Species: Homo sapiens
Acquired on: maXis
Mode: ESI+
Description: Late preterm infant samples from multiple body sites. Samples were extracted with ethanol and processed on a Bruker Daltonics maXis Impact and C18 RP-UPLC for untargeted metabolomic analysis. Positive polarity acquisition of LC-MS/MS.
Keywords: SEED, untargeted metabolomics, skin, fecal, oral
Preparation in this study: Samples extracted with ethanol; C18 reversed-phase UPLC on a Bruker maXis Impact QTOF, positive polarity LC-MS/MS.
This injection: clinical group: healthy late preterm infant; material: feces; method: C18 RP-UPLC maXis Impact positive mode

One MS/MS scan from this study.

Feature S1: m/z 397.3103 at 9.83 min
81.0721 <4.4>
93.0696 <4.1> (C7H9+)
95.0850 <5.1> (C7H11+)
105.0690 <4.4> (C8H9+)
107.0836 <3.1> (C8H11+)
109.0989 <6.7> (C8H13+)
123.1182 <5.0>
131.0840 <4.2> (C10H11+)
133.0647 <7.2> (C9H9O+)
133.1003 <3.7> (C10H13+)
135.0796 <2.9> (C9H11O+)
147.1182 <3.4>
157.1022 <2.6> (C12H13+)
159.1171 <6.9> (C12H15+)
177.0922 <3.8> (C11H13O2+)
187.1118 <3.2> (C13H15O+)
188.1122 <2.7>
291.2329 <14.7> (C19H31O2+ (loss of C8H10))
292.2363 <3.2>
305.2477 <5.8> (C20H33O2+ (loss of C7H8))
395.3702 <2.8>
397.3100 <100.0> (C27H41O2+ (precursor))
Ion formula probably C27H41O2+. This spectrum alone may not be enough to confirm it.
